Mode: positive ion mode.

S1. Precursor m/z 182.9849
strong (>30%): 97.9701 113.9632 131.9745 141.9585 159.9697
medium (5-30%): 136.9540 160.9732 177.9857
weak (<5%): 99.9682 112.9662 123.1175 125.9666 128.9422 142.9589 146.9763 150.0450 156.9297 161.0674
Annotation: Likely inorganic or metal-containing ion. RT 84 s.

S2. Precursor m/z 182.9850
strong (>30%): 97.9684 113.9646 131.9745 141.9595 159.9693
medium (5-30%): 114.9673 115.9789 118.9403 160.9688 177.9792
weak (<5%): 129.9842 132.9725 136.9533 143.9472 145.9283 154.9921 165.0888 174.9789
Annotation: Likely inorganic or metal-containing ion. RT 85 s.

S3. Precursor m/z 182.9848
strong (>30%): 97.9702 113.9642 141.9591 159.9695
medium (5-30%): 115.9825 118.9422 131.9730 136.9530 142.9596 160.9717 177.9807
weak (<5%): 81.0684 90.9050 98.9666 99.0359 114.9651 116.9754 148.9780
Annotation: Likely inorganic or metal-containing ion. RT 86 s.

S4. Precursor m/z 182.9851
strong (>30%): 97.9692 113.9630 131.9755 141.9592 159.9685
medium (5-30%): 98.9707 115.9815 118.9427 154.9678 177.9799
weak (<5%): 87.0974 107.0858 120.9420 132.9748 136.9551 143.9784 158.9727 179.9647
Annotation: Likely inorganic or metal-containing ion. RT 86 s.

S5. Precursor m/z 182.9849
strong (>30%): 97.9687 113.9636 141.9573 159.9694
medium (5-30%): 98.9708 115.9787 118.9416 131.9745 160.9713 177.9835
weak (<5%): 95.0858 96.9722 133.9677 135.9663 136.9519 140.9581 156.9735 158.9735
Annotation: Likely inorganic or metal-containing ion. RT 87 s.

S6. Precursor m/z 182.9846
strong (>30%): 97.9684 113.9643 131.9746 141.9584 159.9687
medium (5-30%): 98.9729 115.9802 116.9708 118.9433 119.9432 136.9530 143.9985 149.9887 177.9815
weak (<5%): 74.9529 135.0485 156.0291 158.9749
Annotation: Likely inorganic or metal-containing ion. RT 88 s.

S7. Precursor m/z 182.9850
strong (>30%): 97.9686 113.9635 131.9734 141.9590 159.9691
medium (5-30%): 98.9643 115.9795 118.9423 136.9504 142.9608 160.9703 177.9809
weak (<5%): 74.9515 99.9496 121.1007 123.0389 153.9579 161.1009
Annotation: Likely inorganic or metal-containing ion. RT 89 s.

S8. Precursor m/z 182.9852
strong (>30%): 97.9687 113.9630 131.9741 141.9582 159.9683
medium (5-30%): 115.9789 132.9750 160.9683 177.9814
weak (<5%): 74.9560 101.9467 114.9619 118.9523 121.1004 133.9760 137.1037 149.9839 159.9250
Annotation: Likely inorganic or metal-containing ion. RT 89 s.

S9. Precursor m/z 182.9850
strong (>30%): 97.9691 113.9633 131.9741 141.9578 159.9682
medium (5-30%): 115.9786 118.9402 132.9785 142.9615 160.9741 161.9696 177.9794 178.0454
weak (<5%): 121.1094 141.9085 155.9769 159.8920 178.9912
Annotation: Likely inorganic or metal-containing ion. RT 90 s.

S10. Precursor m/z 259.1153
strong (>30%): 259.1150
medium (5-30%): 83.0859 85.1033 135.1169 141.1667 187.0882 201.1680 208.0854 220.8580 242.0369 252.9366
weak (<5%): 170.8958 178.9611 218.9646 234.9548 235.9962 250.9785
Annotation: Tentative composition C10H20NaO6+. Another ion of the same compound would help confirm this. RT 91 s.

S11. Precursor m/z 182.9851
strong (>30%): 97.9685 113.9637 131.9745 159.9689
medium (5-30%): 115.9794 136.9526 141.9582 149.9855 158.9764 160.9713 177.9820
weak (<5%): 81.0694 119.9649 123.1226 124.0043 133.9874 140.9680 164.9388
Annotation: Likely inorganic or metal-containing ion. RT 91 s.

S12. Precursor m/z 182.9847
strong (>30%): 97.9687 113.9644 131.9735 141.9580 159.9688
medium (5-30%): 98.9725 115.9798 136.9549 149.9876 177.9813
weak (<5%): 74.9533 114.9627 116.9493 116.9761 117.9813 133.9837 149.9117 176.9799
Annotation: Likely inorganic or metal-containing ion. RT 92 s.

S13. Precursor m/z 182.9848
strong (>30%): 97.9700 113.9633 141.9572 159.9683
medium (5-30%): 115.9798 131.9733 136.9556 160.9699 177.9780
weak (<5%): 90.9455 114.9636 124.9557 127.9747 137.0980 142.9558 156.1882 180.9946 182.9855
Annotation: Likely inorganic or metal-containing ion. RT 93 s.

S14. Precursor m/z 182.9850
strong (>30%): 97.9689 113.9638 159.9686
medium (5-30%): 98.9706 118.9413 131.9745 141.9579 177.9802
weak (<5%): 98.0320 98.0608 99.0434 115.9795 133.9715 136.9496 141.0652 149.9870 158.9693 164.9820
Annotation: Likely inorganic or metal-containing ion. RT 93 s.

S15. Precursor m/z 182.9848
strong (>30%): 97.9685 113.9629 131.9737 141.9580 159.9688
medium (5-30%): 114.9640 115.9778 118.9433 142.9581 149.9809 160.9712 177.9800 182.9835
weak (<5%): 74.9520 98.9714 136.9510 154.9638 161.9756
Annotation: Likely inorganic or metal-containing ion. RT 94 s.

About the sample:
MS platform: maXis
Method: RP C18 LC-MS/MS positive, maXis qTOF
Run type: blank
Study: AMG 500 antibiotics 09222016
